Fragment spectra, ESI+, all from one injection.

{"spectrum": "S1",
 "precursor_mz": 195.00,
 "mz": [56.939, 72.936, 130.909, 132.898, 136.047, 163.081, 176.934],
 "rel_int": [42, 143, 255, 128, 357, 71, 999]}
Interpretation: Reads as inorganic or metal-containing ion. Eluted at 12 s.

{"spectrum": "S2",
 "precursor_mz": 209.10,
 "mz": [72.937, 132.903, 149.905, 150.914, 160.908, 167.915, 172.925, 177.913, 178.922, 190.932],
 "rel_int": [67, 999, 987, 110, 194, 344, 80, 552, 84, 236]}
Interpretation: Reads as inorganic or metal-containing ion. Eluted at 13 s.

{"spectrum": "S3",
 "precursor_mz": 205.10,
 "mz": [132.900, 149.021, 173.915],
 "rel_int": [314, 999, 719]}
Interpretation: Reads as inorganic or metal-containing ion. This scan alone may not settle the call. Eluted at 15 s.

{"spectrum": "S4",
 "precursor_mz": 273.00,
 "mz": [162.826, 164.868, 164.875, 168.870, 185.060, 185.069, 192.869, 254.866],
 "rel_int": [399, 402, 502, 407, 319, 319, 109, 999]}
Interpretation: Reads as inorganic or metal-containing ion. This scan alone may not settle the call. Eluted at 16 s.

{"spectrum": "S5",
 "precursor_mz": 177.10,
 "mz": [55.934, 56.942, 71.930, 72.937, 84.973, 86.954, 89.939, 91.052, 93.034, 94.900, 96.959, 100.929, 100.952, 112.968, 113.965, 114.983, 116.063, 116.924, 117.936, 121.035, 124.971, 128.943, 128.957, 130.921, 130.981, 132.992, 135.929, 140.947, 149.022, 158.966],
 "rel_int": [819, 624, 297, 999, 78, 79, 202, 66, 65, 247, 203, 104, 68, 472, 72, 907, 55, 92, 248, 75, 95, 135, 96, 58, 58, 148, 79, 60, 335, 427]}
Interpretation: Reads as inorganic or metal-containing ion. Eluted at 17 s.

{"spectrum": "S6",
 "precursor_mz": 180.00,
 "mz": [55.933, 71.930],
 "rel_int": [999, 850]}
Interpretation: Reads as inorganic or metal-containing ion. This scan alone may not settle the call. Eluted at 18 s.

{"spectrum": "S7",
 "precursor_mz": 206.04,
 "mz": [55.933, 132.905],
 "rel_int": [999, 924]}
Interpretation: Reads as inorganic or metal-containing ion. This scan alone may not settle the call. Eluted at 21 s.

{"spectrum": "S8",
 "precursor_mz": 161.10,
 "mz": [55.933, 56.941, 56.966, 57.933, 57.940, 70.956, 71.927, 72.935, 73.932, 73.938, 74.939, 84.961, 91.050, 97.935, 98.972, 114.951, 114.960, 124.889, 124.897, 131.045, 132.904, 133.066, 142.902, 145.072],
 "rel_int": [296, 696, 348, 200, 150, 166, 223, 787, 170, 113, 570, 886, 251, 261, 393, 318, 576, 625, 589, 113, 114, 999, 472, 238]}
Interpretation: Reads as inorganic or metal-containing ion. This scan alone may not settle the call. Eluted at 25 s.

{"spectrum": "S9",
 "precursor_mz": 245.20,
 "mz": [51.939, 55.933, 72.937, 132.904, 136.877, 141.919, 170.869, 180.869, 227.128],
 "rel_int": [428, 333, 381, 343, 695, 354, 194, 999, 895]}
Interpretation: Reads as inorganic or metal-containing ion. This scan alone may not settle the call. Eluted at 26 s.

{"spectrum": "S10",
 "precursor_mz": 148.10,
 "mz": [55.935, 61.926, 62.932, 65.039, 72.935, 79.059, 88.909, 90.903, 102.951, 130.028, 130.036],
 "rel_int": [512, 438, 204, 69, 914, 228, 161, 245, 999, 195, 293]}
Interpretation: Reads as inorganic or metal-containing ion. This scan alone may not settle the call. Eluted at 27 s.

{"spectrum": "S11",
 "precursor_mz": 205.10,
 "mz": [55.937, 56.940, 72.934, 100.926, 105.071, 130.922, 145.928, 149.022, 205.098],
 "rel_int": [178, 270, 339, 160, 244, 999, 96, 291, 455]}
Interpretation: Reads as inorganic or metal-containing ion. Eluted at 28 s.

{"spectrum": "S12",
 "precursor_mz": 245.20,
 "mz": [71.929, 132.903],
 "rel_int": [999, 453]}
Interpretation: Reads as inorganic or metal-containing ion. This scan alone may not settle the call. Eluted at 28 s.

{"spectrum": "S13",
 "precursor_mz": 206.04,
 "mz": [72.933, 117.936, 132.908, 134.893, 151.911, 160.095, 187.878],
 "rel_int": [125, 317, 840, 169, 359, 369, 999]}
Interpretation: Reads as inorganic or metal-containing ion. This scan alone may not settle the call. Eluted at 29 s.

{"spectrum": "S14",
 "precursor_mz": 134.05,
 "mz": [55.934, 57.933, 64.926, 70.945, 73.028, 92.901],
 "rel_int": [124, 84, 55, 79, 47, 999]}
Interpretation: Reads as inorganic or metal-containing ion. This scan alone may not settle the call. Eluted at 29 s.

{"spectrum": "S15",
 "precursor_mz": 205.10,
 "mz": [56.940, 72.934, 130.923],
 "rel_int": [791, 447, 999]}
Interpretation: Reads as inorganic or metal-containing ion. This scan alone may not settle the call. Eluted at 30 s.

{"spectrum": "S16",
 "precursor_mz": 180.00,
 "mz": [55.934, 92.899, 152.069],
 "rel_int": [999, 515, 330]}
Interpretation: Reads as inorganic or metal-containing ion. This scan alone may not settle the call. Eluted at 30 s.

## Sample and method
Source: Mus musculus
Acquired on: ABI Sciex 5600 TripleTOF
This injection: genotype: wild type; material: serum; treatment: none (chow diet); chromatography: Reversed phase; ACQUITY UPLC BEH C18 (100 x 2.1mm,1.7um)
Study: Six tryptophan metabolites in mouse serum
